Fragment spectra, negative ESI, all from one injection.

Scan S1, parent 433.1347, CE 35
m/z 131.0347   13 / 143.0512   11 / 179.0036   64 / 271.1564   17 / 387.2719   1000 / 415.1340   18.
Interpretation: Best ion formula, uncertain: C18H25O12-. Much of the strong signal is not assigned to this ion. The spectrum may be mixed. RT 36.4 min.

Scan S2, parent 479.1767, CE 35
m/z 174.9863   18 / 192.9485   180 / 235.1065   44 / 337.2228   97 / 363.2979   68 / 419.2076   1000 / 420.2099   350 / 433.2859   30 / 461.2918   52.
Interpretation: Best ion formula, uncertain: C18H32NaO13-. This ion alone may not settle the call. Much of the strong signal is not assigned to this ion. RT 32.0 min.

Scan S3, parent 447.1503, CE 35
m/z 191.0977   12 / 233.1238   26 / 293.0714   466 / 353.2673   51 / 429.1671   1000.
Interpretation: Best ion formula, uncertain: C19H27O12-. This ion alone may not settle the call. Much of the strong signal is not assigned to this ion. RT 27.8 min.

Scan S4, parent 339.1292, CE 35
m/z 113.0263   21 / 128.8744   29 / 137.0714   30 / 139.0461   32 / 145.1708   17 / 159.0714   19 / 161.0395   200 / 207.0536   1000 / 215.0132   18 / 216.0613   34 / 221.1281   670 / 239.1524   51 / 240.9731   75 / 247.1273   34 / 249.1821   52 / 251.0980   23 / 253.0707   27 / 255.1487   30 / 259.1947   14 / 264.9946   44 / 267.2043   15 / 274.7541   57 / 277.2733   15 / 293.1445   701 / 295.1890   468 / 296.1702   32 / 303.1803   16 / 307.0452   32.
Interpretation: Best ion formula, uncertain: C13H23O10-. This ion alone may not settle the call. Much of the strong signal is not assigned to this ion. RT 27.4 min.

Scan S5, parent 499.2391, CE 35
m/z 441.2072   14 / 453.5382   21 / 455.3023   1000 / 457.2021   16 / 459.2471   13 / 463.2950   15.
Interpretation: Best ion formula, uncertain: C21H39O13-. This ion alone may not settle the call. Much of the strong signal is not assigned to this ion. RT 41.0 min.

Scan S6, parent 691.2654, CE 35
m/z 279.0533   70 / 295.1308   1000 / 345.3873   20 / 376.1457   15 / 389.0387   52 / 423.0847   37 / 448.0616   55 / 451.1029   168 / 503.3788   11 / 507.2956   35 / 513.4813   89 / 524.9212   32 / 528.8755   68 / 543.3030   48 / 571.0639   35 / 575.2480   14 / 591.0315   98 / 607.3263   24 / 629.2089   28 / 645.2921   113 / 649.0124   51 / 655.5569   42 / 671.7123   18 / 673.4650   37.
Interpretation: Candidate ion formulas, none certain: C41H40FN2O5S-, score 0.22. RT 26.4 min.

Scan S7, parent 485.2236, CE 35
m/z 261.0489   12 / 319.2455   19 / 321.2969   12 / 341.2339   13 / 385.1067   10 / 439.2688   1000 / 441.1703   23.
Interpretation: Best ion formula, uncertain: C20H37O13-. This ion alone may not settle the call. Much of the strong signal is not assigned to this ion. RT 38.8 min.

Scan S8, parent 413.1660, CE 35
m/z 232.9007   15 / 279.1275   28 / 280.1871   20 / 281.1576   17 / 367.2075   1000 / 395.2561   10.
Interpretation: Best ion formula, uncertain: C16H29O12-. This ion alone may not settle the call. Much of the strong signal is not assigned to this ion. RT 32.6 min.

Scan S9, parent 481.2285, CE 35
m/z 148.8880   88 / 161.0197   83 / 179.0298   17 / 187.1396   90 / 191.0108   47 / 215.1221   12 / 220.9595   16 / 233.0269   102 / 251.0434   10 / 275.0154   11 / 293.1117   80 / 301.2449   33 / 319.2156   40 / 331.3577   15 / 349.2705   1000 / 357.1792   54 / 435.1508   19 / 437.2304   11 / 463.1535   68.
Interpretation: Best ion formula, uncertain: C21H37O12-. This ion alone may not settle the call. Much of the strong signal is not assigned to this ion. RT 33.7 min.

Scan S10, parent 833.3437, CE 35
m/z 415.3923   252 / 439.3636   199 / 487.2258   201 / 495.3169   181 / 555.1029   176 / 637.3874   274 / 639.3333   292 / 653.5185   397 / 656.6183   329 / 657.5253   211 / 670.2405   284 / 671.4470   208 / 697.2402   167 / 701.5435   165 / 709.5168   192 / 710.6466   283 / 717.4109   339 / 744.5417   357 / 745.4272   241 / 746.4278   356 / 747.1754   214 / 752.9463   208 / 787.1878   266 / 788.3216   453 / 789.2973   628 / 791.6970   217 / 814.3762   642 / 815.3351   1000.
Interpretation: Neutral losses: H2O to 815.3351, CH3NO to 788.3216. RT 40.9 min.

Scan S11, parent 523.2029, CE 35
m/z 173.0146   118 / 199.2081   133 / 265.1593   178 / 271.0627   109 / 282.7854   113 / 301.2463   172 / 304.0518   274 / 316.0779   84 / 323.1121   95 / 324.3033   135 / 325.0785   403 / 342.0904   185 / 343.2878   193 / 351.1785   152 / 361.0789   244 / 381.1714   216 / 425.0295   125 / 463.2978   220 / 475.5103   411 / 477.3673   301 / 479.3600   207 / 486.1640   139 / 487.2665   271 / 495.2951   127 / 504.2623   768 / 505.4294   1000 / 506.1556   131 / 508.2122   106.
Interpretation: Best ion formula, uncertain: C22H35O14-. Much of the strong signal is not assigned to this ion. RT 38.5 min.

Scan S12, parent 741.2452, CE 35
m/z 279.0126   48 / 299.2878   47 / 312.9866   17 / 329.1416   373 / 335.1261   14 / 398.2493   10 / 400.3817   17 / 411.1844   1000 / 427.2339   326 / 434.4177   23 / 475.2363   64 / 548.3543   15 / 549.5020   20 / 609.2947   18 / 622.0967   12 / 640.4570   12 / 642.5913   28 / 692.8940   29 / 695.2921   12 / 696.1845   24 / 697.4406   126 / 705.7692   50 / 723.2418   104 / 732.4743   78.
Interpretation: Candidate ion formulas, none certain: C24H46N4O20P-, score 0.49. RT 30.7 min.

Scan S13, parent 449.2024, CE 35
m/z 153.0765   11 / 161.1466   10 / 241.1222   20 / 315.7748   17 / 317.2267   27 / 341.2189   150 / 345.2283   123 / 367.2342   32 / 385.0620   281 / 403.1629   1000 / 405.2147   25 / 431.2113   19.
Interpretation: Best ion formula, uncertain: C20H33O11-. This scan alone may not settle the call. Confidence 0.81. RT 31.2 min.
Peak assignments: 403.1629 = C18H27O10- (loss of C2H6O)

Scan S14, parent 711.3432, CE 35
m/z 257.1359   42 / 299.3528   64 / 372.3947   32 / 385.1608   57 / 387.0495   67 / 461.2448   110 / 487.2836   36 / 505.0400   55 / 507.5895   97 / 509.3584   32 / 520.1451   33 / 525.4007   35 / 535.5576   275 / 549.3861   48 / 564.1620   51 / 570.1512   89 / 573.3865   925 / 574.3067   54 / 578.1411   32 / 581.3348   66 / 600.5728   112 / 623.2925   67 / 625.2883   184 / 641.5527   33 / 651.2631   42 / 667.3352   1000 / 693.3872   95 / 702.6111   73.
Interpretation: Candidate ion formulas, none certain: C43H49F2N2O3S-, score 0.21. RT 34.9 min.

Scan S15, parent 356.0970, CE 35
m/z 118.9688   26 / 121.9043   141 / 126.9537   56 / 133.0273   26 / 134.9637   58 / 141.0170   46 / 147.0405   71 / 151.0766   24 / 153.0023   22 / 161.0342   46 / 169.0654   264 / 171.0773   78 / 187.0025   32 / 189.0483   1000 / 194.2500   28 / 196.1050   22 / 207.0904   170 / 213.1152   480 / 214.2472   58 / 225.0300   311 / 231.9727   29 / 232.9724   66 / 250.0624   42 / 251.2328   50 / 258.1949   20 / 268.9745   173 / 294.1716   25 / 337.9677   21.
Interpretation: Unassigned. RT 37.6 min.

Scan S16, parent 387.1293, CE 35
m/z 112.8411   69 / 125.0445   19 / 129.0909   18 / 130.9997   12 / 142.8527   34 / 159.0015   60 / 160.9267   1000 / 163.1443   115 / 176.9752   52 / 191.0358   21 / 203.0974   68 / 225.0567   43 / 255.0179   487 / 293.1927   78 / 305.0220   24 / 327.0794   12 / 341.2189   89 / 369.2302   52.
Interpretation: Best ion formula, uncertain: C17H23O10-. This ion alone may not settle the call. Much of the strong signal is not assigned to this ion. RT 36.4 min.

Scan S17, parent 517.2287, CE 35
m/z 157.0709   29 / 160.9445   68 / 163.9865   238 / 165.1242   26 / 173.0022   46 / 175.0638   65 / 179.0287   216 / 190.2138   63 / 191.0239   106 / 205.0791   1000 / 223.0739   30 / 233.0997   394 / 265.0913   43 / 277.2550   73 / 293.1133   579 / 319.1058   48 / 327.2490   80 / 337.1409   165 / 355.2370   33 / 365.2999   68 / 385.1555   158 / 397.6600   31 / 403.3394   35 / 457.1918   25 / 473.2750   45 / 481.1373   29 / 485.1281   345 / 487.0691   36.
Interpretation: Best ion formula, uncertain: C24H37O12-. This ion alone may not settle the call. Much of the strong signal is not assigned to this ion. RT 37.7 min.

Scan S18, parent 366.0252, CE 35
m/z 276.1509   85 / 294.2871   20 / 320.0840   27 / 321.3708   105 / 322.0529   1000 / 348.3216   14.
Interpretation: Candidate ion formulas, none certain: C10H12N3O10S-, score 0.13. RT 26.6 min.

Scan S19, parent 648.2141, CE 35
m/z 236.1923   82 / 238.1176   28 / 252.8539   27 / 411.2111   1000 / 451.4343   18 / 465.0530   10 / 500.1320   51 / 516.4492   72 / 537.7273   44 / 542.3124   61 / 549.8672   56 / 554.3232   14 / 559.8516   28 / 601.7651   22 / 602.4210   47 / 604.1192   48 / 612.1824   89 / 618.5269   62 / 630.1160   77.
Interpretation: Candidate ion formulas, none certain: C27H38NO17-, score 0.16. RT 31.0 min.

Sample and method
Listed for the study as a whole: Petroselinum crispum, blank sample
Mass spectrometer: LTQ-FT (Thermo Fisher Scientific)
Run details: treatment: cultivation shelf grown, 34S labeled; cultivar: Paramount; organism: Petroselinum crispum; tissue: shoot
Project: LC-MS analysis of parsley
